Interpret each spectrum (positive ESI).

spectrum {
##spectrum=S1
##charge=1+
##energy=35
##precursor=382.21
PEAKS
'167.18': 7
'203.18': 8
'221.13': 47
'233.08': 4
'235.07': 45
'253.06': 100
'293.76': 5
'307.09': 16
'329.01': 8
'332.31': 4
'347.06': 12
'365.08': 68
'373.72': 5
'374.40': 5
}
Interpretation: Best ion formula, uncertain: C16H32NO9+. The call may need more than this one scan. RT = 1714 s

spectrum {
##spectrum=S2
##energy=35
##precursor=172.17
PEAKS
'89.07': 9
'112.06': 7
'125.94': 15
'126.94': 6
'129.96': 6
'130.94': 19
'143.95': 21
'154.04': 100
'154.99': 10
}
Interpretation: Best ion formula, uncertain: C10H22NO+. The call may need more than this one scan. The spectrum may be mixed. RT = 1407 s

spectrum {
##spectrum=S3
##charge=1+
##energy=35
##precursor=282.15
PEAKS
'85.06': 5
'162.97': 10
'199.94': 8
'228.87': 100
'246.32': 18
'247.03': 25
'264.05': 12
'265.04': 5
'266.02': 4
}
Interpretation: Best ion formula, uncertain: C11H24NO7+. The call may need more than this one scan. RT = 1546 s

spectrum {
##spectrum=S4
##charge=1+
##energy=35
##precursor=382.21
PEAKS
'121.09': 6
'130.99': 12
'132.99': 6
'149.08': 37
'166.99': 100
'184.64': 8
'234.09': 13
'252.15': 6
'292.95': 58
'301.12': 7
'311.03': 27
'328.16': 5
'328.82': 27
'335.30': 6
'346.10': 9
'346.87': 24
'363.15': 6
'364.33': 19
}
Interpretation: The ion is C16H32NO9+. This scan alone may not settle the call. RT = 1638 s

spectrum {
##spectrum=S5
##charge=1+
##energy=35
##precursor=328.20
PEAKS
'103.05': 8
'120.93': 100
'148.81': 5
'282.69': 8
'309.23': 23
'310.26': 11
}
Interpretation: Best ion formula, uncertain: C13H30NO8+. The call may need more than this one scan. RT = 1638 s

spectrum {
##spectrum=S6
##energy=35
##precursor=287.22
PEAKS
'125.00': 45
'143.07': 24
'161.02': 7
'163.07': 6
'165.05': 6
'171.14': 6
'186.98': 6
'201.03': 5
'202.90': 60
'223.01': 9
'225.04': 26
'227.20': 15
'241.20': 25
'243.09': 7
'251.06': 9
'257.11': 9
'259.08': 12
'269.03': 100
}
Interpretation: Best ion formula, uncertain: C16H31O4+. The call may need more than this one scan. RT = 1439 s

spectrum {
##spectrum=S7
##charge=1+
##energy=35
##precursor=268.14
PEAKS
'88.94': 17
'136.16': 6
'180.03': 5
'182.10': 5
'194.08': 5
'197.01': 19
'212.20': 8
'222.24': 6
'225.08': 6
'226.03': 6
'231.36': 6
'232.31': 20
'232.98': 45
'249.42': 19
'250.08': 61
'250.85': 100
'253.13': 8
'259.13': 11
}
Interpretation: Best ion formula, uncertain: C10H22NO7+. The call may need more than this one scan. RT = 1614 s

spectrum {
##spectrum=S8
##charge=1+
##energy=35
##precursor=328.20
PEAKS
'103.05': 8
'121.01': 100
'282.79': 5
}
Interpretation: Best ion formula, uncertain: C13H30NO8+. The call may need more than this one scan. RT = 1673 s

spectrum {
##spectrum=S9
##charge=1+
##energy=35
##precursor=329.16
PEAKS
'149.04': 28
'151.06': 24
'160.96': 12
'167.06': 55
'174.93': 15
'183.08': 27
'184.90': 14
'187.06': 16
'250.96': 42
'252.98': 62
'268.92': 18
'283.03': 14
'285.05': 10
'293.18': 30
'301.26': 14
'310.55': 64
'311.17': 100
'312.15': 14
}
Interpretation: Best ion formula, uncertain: C16H25O7+. The call may need more than this one scan. RT = 1630 s

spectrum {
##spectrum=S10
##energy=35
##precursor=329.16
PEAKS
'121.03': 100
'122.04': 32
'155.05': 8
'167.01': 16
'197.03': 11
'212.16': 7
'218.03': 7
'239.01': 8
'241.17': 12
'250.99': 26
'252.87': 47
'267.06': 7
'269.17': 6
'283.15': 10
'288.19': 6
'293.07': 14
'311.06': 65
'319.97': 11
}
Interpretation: Best ion formula, uncertain: C14H26NaO7+. The call may need more than this one scan. RT = 1665 s

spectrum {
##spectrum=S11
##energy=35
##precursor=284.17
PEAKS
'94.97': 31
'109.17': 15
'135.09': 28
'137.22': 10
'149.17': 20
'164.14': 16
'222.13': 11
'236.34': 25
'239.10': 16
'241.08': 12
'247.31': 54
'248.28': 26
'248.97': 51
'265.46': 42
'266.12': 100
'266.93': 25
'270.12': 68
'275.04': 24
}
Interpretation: Best ion formula, uncertain: C11H26NO7+. The call may need more than this one scan. RT = 1641 s

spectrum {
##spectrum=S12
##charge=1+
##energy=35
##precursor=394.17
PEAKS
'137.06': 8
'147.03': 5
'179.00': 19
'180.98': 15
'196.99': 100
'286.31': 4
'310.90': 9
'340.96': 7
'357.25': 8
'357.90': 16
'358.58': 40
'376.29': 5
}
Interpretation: Best ion formula, uncertain: C16H28NO10+. This scan alone may not settle the call. RT = 1569 s

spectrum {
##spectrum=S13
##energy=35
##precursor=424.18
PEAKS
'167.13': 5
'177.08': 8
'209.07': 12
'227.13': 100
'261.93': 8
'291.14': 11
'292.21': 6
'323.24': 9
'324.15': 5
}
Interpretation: Best ion formula, uncertain: C17H30NO11+. The call may need more than this one scan. RT = 1457 s

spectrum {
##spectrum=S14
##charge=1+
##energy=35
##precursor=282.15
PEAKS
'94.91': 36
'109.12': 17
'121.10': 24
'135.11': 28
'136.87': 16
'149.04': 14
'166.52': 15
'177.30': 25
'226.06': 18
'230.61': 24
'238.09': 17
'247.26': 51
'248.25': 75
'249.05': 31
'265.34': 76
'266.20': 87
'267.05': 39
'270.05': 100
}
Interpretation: Best ion formula, uncertain: C11H24NO7+. The call may need more than this one scan. RT = 1642 s

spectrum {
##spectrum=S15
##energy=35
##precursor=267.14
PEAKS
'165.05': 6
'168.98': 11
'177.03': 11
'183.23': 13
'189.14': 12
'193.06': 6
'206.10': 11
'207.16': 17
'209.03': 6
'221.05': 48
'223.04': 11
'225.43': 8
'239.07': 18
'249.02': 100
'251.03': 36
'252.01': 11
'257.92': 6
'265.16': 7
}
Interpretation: Best ion formula, uncertain: C11H23O7+. The call may need more than this one scan. RT = 1659 s

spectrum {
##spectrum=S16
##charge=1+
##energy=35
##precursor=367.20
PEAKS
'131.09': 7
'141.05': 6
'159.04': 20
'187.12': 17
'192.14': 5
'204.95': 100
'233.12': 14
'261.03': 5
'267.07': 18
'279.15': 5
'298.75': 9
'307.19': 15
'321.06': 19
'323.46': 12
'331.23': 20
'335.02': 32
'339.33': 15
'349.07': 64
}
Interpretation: Best ion formula, uncertain: C16H31O9+. The call may need more than this one scan. RT = 1700 s

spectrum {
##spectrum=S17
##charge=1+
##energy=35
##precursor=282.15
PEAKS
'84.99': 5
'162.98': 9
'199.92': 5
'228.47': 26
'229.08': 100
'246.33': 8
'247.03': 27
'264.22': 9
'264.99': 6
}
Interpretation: The ion is C11H24NO7+. This scan alone may not settle the call. RT = 1579 s

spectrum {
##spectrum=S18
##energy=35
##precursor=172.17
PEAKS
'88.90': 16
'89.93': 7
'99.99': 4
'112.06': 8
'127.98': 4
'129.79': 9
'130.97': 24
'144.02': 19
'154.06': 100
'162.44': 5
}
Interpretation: Best ion formula, uncertain: C10H22NO+. This scan alone may not settle the call. RT = 1445 s

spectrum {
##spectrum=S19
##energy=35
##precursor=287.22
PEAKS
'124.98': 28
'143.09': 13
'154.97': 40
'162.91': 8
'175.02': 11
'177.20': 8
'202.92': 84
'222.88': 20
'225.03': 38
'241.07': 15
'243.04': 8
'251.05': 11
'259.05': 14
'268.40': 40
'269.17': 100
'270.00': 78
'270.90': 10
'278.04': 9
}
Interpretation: Best ion formula, uncertain: C16H31O4+. The call may need more than this one scan. RT = 1403 s

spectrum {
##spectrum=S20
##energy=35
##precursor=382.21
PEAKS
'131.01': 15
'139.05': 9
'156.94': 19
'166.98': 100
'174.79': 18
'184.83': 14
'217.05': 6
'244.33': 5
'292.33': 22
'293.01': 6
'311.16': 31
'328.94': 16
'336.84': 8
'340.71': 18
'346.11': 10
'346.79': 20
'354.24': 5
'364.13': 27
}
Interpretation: Best ion formula, uncertain: C16H32NO9+. The call may need more than this one scan. RT = 1745 s

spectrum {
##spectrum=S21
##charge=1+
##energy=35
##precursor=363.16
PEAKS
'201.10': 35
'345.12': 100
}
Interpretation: Best ion formula, uncertain: C16H27O9+. The call may need more than this one scan. RT = 1705 s

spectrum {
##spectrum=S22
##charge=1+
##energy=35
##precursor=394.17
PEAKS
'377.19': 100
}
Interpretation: The ion is C16H28NO10+. This scan alone may not settle the call. RT = 1630 s

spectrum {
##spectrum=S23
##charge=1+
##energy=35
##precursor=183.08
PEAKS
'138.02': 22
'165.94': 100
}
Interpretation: The ion is C6H16O4P+. This scan alone may not settle the call. The spectrum may be mixed. RT = 1498 s

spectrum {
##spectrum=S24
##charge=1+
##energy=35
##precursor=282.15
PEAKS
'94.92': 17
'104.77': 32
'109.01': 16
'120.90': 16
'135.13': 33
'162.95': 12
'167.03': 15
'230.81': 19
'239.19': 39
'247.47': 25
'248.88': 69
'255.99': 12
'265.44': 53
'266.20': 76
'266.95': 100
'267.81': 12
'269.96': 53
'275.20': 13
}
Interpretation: Best ion formula, uncertain: C11H24NO7+. The call may need more than this one scan. RT = 1697 s

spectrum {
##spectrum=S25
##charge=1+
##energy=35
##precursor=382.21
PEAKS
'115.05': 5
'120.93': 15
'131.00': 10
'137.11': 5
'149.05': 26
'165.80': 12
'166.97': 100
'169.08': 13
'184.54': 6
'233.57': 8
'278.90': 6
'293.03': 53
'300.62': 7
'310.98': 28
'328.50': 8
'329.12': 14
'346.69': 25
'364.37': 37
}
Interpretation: Best ion formula, uncertain: C16H32NO9+. This scan alone may not settle the call. RT = 1602 s

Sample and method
Listed for the study as a whole: Petroselinum crispum, blank sample
MS platform: LTQ-FT (Thermo Fisher Scientific)
This injection: organism: Petroselinum crispum; tissue: shoot; cultivar: Paramount
Data set: LC-MS analysis of parsley
